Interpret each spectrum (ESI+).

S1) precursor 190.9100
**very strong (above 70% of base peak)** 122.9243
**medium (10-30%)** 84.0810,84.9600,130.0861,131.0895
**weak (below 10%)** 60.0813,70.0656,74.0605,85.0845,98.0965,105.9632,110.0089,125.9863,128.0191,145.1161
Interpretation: Formula: undetermined. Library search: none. Eluted at 1.3 min.

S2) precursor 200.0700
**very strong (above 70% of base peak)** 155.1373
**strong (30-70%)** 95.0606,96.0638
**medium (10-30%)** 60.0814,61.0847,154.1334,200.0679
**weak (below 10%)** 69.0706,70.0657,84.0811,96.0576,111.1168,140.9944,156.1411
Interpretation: Fragments with one fitting formula: 95.0606 C5H7N2+, 70.0657 C4H8N+. Formula: undetermined. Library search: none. Eluted at 1.3 min.

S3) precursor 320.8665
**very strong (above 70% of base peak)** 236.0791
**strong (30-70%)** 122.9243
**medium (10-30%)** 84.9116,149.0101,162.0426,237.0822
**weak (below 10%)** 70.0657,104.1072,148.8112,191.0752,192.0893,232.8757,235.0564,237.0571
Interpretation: Reads as inorganic or metal-containing ion. This scan alone may not settle the call. (p = 0.77). Eluted at 1.3 min.

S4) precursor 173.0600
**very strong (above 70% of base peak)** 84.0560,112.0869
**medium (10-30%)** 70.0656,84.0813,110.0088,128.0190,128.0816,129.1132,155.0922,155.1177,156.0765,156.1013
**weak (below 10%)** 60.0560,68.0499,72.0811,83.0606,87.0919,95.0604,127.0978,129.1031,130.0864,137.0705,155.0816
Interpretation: Fragments with one fitting formula: 128.0816 C5H10N3O+, 112.0869 C5H10N3+, 95.0604 C5H7N2+, 84.0813 C5H10N+, 83.0606 C4H7N2+, 70.0656 C4H8N+, 68.0499 C4H6N+. Possible markers: 70.0656 (proline immonium). Formula: undetermined. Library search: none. Eluted at 1.3 min.

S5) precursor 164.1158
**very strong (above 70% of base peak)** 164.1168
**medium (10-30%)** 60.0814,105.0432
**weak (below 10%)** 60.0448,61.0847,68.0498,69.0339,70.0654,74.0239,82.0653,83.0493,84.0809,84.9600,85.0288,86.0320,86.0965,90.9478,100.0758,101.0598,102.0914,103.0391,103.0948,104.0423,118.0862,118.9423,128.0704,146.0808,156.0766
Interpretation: Mass differences fit C3H9N to 105.0432. Fragments with one fitting formula: 118.0862 C5H12NO2+, 102.0914 C5H12NO+, 86.0965 C5H12N+, 84.0809 C5H10N+, 82.0653 C5H8N+, 70.0654 C4H8N+, 68.0498 C4H6N+, 60.0814 C3H10N+. Formula: undetermined. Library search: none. Eluted at 1.4 min.

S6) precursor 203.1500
**very strong (above 70% of base peak)** 85.0288 [C4H5O2+]
**strong (30-70%)** 203.1502 [precursor]
**medium (10-30%)** 60.0814 [C3H10N+],145.0491
**weak (below 10%)** 70.0654 [C4H8N+],88.0872 [C3H10N3+],100.0762 [C5H10NO+],116.0706 [C5H10NO2+ (loss of C3H9N3)],144.1010,158.1279 [C7H16N3O+ (loss of CH3NO)],172.1073
Interpretation: Ion C8H19N4O2+, likely [M+H]+ of C8H18N4O2; structure open. (p = 0.79). Eluted at 1.3 min.
Candidates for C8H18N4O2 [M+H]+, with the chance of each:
  0.21 Symmetric dimethylarginine, CN=C(NC)NCCCC(N)C(=O)O
  0.79 something else

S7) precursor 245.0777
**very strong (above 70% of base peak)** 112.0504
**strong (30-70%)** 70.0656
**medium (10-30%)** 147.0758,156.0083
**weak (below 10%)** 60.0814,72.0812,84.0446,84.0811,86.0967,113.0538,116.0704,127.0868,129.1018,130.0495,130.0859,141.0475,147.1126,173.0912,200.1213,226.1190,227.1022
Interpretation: Fragments with one fitting formula: 173.0912 C7H13N2O3+, 147.0758 C5H11N2O3+, 130.0495 C5H8NO3+, 116.0704 C5H10NO2+, 86.0967 C5H12N+, 84.0811 C5H10N+, 72.0812 C4H10N+, 70.0656 C4H8N+. Possible markers: 70.0656 (proline immonium). Formula: undetermined. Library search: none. Eluted at 1.4 min.

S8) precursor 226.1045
**very strong (above 70% of base peak)** 84.0812 [C5H10N+]
**strong (30-70%)** 130.0861 [C6H12NO2+ (loss of C3H5NaO2)]
**medium (10-30%)** 90.9771,96.0447 [C5H6NO+],226.1076
**weak (below 10%)** 70.0658,85.0845,110.0714,112.0509,131.0896,136.0227,156.0769,167.0316,180.1012,209.1281
Interpretation: Ion C9H17NNaO4+, likely [M+Na]+ of C9H17NO4; structure open. Another ion of the same compound would help confirm this. (p = 0.79). Eluted at 1.4 min.

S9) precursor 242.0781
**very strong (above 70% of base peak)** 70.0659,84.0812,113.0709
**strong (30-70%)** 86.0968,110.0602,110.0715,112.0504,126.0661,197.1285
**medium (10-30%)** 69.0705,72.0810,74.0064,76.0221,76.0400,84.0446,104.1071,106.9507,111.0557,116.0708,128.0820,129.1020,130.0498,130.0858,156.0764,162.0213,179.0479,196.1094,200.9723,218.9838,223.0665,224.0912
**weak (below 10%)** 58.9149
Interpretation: Ion formula probably C9H17KNO4+. Another ion of the same compound would help confirm this. Eluted at 1.4 min.

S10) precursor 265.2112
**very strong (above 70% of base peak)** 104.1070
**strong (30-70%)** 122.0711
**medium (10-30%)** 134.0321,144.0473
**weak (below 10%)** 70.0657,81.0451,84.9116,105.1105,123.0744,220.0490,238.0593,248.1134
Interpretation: Fragments with one fitting formula: 104.1070 C5H14NO+. Possible markers: 104.1070 (choline). Formula: undetermined. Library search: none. Eluted at 1.4 min.

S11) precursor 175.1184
**very strong (above 70% of base peak)** 149.0229
**strong (30-70%)** 60.0562,70.0657 [C4H8N+],116.0705 [C5H10NO2+ (loss of CH5N3)],117.0740,175.1184 [precursor]
**medium (10-30%)** 71.0689,84.0811 [C5H10N+ (loss of CH5N3O2)],106.9920,130.0863,130.0974 [C5H12N3O+ (loss of CH3NO)],158.0924 [C6H12N3O2+ (loss of NH3)],159.0957
**weak (below 10%)** 61.0533,61.0596,72.0813 [C4H10N+],85.0844,87.0444 [C4H7O2+ (loss of C2H8N4)],96.9612,98.0603 [C5H8NO+ (loss of CH7N3O)],112.0870,112.9667,114.9719,115.0865 [C5H11N2O+ (loss of CH4N2O)],125.0023,128.9510,130.0169,130.1228,131.0896,131.1009,135.9452,140.0703,140.9615,158.0025,158.1115,159.0762
Interpretation: Ion formula C6H15N4O2+; adduct and structure open. (p = 1.00). Eluted at 1.3 min.

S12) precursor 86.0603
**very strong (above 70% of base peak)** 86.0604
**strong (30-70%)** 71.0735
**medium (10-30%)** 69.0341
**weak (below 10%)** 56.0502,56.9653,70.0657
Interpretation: Mass differences fit NH3 to 69.0341, CH2O to 56.0502. Fragments with one fitting formula: 70.0657 C4H8N+, 69.0341 C4H5O+. Formula: undetermined. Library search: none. Eluted at 1.3 min.

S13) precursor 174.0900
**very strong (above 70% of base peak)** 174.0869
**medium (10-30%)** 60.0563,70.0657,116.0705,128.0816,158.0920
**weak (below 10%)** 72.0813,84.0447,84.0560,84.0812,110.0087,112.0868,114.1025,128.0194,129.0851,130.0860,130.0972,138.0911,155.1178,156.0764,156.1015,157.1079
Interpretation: Fragments with one fitting formula: 84.0812 C5H10N+, 72.0813 C4H10N+, 70.0657 C4H8N+. Possible markers: 84.0812 (lysine or pipecolate immonium), 70.0657 (proline immonium). Formula: undetermined. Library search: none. Eluted at 1.4 min.

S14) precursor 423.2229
**very strong (above 70% of base peak)** 72.0813 [C4H10N+],335.1226 [C16H19N2O6+ (loss of C4H12N2)]
**strong (30-70%)** 250.0703 [C12H12NO5+]
**medium (10-30%)** 136.0756 [C8H10NO+],406.1966 [C20H28N3O6+ (loss of NH3)]
**weak (below 10%)** 72.9168,98.9788,112.1123 [C7H14N+],122.9254,129.1390 [C7H17N2+],130.0862 [C6H12NO2+],220.1061,336.1268,391.6828,402.2401
Interpretation: Ion C20H31N4O6+, likely [M+H]+ of C20H30N4O6; structure open. (p = 0.84). Eluted at 1.4 min.
Candidates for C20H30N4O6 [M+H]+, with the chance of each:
  0.13 TMC-52A, NCCCCNCCCNC(=O)C(Cc1ccc(O)cc1)NC(=O)C1OC1C(=O)O
  0.11 NCCCCN(CCCN)C(=O)C(Cc1ccc(O)cc1)NC(=O)C1OC1C(=O)O
  0.08 TMC-52B, NCCCNCCCCNC(=O)C(Cc1ccc(O)cc1)NC(=O)C1OC1C(=O)O
  0.68 something else

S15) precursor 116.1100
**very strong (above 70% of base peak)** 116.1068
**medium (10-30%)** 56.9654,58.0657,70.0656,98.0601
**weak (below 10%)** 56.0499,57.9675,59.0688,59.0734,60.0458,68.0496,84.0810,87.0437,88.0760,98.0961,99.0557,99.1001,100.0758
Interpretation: Formula: undetermined. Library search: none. Eluted at 1.3 min.

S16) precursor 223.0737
**very strong (above 70% of base peak)** 134.0266 [C4H8NO2S+ (loss of C3H7NO2)]
**strong (30-70%)** 88.0218 [C3H6NS+],149.0228
**weak (below 10%)** 56.0502,135.0306,150.0262,177.0541,223.0739 [precursor]
Interpretation: [M+H]+ of C7H14N2O4S, probably Cystathionine, NC(CCSCC(N)C(=O)O)C(=O)O. (p = 0.86). Eluted at 1.4 min.
Candidates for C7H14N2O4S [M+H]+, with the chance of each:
  0.86 Cystathionine, NC(CCSCC(N)C(=O)O)C(=O)O
  0.14 something else

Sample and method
The study covers: Bacteria, Fungi
Mass spectrometer: Q Exactive Plus
This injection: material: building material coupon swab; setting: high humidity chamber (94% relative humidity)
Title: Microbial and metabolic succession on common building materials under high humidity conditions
